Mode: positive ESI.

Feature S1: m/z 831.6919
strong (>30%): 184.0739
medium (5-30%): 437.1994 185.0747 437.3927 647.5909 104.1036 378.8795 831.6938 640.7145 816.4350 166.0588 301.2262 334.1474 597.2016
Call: Best ion formula, uncertain: C47H96N2O7P+. This scan alone may not settle the call. RT 381 s.

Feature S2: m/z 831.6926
strong (>30%): 184.0728 [C5H15NO4P+]
medium (5-30%): 831.7032 [C47H96N2O7P+ (precursor)] 185.0746 438.2098 186.0891 [C5H17NO4P+] 260.1601 689.6276 489.8800 524.2656 548.2187 255.0998 418.2539 306.2002 282.3022
Call: Tentatively the lipid SM 42:1;O3 (C47H95N2O7P, [M+H]+). RT 384 s.

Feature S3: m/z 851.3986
strong (>30%): 437.1935
medium (5-30%): 438.1961 184.0710 439.2010 476.2670 [C32H37NaO2+•] 435.1766 409.8653 204.9225 299.9266 479.2911 298.8672 265.1763 [C14H26NaO3+] 319.9910 436.8935
Call: Best ion formula, uncertain: C48H60NaO12+. This scan alone may not settle the call. RT 400 s.

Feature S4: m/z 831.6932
strong (>30%): 184.0728 [C5H15NO4P+]
medium (5-30%): 185.0756 831.6968 [C47H96N2O7P+ (precursor)] 203.0742 417.2588 136.0829 76.9910 644.3822 336.6554 545.3512 418.2095 524.3115 437.1950 162.8442
Call: Likely the lipid SM 42:1;O3 (C47H95N2O7P, [M+H]+). RT 400 s.

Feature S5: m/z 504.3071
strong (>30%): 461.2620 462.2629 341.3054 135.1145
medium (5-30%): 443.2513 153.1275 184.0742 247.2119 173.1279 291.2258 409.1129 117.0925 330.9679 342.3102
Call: Likely the lipid LPE 18:0 (C23H48NO7P, [M+Na]+). RT 437 s.

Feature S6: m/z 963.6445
strong (>30%): 482.3237
medium (5-30%): 464.3163 [C30H42NO3+] 483.3254 341.3059 524.3785 184.0710 342.3173 [C24H40N+] 290.0905 [C8H22NO6P2+] 504.3068 [C25H47NO7P+] 467.9194 366.1354 367.1974 528.1932 563.4840
Call: Best ion formula, uncertain: C46H97N2O14P2+. This scan alone may not settle the call. RT 443 s.

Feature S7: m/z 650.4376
strong (>30%): 184.0723 [C5H15NO4P+] 264.2662
medium (5-30%): 321.2390 349.2402 [C24H31NO+•] 581.2463 350.2414 265.2701 351.2666 130.8332 185.0805 [C9H13O4+] 343.2174 168.9654 327.0408 346.2523
Call: Likely the lipid PC 25:1;O (C33H64NO9P, [M+H]+). RT 479 s.

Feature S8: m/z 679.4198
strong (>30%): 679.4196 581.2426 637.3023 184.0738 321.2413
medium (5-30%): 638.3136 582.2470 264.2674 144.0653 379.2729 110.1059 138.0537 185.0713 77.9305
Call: By mass alone: 144.0653 C6H10NO3+. RT 515 s.

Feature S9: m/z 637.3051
strong (>30%): 581.2429 [C29H43O8P2+ (loss of C4H8)] 337.0251
medium (5-30%): 582.2490 525.1799 [C25H35O8P2+ (loss of C8H16)] 393.0874 [C15H23O8P2+] 637.3047 [C33H51O8P2+ (precursor)] 526.1803 147.1158 [C11H15+] 239.0479 469.1199 [C21H27O8P2+ (loss of C12H24)] 583.2494
weak (<5%): 338.0254
Call: Best ion formula, uncertain: C33H51O8P2+. RT 519 s.
Candidates for C33H50O8P2 [M+H]+, with the chance of each: CC(C)(C)c1ccc(OP2(=O)OCC3(CO2)COP(=O)(Oc2ccc(C(C)(C)C)cc2C(C)(C)C)OC3)c(C(C)(C)C)c1 (0.47); not listed (0.53)

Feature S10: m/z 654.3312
strong (>30%): 581.2416 [C29H43O8P2+ (loss of C4H11N)] 267.1224 [C14H19O5+] 637.3045 [C33H51O8P2+ (loss of NH3)] 323.1848 [C18H27O5+]
medium (5-30%): 582.2465 471.2340 527.2978 638.3088 163.1116 [C11H15O+] 415.1774 525.1763 [C25H35O8P2+ (loss of C8H19N)] 433.1819 639.3121 264.2655
Call: Best ion formula, uncertain: C33H54NO8P2+. This spectrum alone may not be enough to confirm it. RT 521 s.

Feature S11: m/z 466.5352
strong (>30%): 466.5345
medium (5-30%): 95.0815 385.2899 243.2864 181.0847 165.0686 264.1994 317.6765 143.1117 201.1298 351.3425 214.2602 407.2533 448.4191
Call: Best ion formula, uncertain: C32H68N+. This scan alone may not settle the call. Much of the strong signal is not assigned to this ion. RT 539 s.

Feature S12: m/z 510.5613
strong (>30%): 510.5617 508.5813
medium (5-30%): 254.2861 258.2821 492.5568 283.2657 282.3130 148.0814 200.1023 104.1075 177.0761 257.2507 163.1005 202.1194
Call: Best ion formula, uncertain: C34H72NO+. This scan alone may not settle the call. RT 549 s.

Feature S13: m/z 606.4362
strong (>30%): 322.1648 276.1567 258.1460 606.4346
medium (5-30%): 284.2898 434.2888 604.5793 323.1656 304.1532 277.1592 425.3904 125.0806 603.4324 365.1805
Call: Unknown. RT 613 s.

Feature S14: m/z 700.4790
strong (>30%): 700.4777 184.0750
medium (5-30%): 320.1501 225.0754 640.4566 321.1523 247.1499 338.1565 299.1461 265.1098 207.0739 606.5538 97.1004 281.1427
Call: Losses from the precursor: C2H4O2 to 640.4566. By mass alone: 97.1004 C7H13+. RT 638 s.

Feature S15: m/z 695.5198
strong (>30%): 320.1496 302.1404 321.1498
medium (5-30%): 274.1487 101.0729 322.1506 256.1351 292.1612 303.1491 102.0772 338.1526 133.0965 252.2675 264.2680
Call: By mass alone: 133.0965 C5H13N2O2+. RT 647 s.

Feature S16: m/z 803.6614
strong (>30%): 184.0733 [C5H15NO4P+]
medium (5-30%): 803.6552 [C45H92N2O7P+ (precursor)] 661.6198 [C42H81N2O3+ (loss of C3H11O4P)] 185.0763 124.9989 136.1014 137.1330 [C10H17+] 588.4071 297.1035 543.4542 [C32H64O4P+]
weak (<5%): 89.8673 135.1199 479.4695 494.3163
Call: Best ion formula, uncertain: C45H92N2O7P+. Class: Glycerophospholipids. RT 689 s.

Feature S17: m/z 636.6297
strong (>30%): 264.2693 [C18H34N+] 265.2724
medium (5-30%): 268.2998 [C18H38N+] 282.2817 269.3015 252.2660 250.2560 618.6335 381.3134 520.5728 588.5994 616.6352 634.6375 83.0882
Call: Likely formula C41H81NO3 ([M+H]+, ion C41H82NO3+). RT 692 s.

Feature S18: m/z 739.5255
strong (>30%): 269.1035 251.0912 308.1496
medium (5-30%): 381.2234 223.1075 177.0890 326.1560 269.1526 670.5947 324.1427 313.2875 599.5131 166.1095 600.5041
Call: Best ion formula, uncertain: C42H76O8P+. This ion alone may not settle the call. RT 707 s.

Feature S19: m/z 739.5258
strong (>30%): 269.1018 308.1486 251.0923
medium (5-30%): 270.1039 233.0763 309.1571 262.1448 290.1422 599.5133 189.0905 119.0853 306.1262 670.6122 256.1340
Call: Best ion formula, uncertain: C42H76O8P+. This ion alone may not settle the call. RT 709 s.

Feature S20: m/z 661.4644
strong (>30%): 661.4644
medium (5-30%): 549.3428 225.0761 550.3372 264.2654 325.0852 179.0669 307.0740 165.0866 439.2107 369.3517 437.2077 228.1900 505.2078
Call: Best ion formula, uncertain: C37H66NaO8+. This ion alone may not settle the call. RT 712 s.

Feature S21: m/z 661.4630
strong (>30%): 661.4631 [C37H66NaO8+ (precursor)]
medium (5-30%): 225.0760 [C11H13O5+] 549.3392 [C29H50NaO8+ (loss of C8H16)] 659.5067 179.0696 [C10H11O3+] 226.0779 658.5004 601.4388
weak (<5%): 550.3409 437.2116 [C21H34NaO8+] 197.0841 602.4462 489.3226 207.0616 [C9H12NaO4+]
Call: Likely formula C37H66O8 ([M+Na]+, ion C37H66NaO8+). This ion alone may not settle the call. RT 716 s.

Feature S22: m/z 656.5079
strong (>30%): 225.0755 [C11H13O5+]
medium (5-30%): 207.0647 [C11H11O4+] 179.0693 [C10H11O3+] 243.0868 [C11H15O6+] 226.0811 197.0788 355.2107 [C19H31O6+]
weak (<5%): 264.1266
Call: Likely formula C37H66O8 ([M+NH4]+, ion C37H70NO8+). Class: Carboxylic acids and derivatives. RT 719 s.

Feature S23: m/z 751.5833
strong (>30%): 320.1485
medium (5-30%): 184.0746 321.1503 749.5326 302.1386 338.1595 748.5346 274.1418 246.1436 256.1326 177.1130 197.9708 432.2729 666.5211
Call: Candidate ion formulas, none certain: C43H79N2O8+ (77% of fragment height). RT 730 s.

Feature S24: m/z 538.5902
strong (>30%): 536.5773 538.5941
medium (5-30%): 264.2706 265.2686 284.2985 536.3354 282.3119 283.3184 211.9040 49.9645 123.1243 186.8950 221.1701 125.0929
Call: Best ion formula, uncertain: C36H76NO+. This scan alone may not settle the call. RT 742 s.

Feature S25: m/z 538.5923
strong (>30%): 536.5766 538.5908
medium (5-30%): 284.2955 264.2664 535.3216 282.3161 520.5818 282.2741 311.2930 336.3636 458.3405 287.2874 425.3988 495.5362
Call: Best ion formula, uncertain: C36H76NO+. RT 767 s.

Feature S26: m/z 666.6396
strong (>30%): 264.2675 [C18H34N+]
medium (5-30%): 252.2734 265.2713 282.2831 260.2108 292.3028 624.5480 259.2414 [C19H31+] 630.6146 [C42H80NO2+ (loss of 2 H2O)] 86.0975 355.2817 [C21H39O4+] 662.7128 209.0812 247.2438
Call: Likely the lipid Cer 42:1;O3 (C42H83NO4, [M+H]+). RT 772 s.

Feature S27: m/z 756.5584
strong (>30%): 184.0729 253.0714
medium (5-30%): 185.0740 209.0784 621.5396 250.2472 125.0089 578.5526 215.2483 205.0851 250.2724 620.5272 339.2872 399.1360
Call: Best ion formula, uncertain: C42H79NO8P+. This scan alone may not settle the call. RT 780 s.

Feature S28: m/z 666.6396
strong (>30%): 264.2685 [C18H34N+] 252.2680 [C17H34N+] 282.2782 [C18H36NO+]
medium (5-30%): 265.2740 630.6124 253.2686 631.6167 311.2961 [C20H39O2+] 283.2788 649.6285 81.0719 300.2904 [C18H38NO2+] 664.4732 636.5458
Call: Likely formula C42H83NO4 ([M+H]+, ion C42H84NO4+). Class: Sphingolipids. RT 785 s.

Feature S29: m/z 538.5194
strong (>30%): 264.2686 [C18H34N+] 265.2710 252.2678 [C17H34N+]
medium (5-30%): 158.9613 425.3857 183.1178 95.0845 [C7H11+] 395.8727 494.5984 256.2629 [C16H34NO+] 354.2058 284.8762 465.4613 83.0843
Call: Likely the lipid Cer 34:1;O2 (C34H67NO3, [M+H]+). RT 795 s.

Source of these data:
Source given for the study: Pseudomonas aeruginosa group
MS platform: maXis
Health: cystic fibrosis
Setting: pH 5
Material: sputum culture in artificial CF medium
Title: WinCF pH Experiments
Keywords: cystic fibrosis
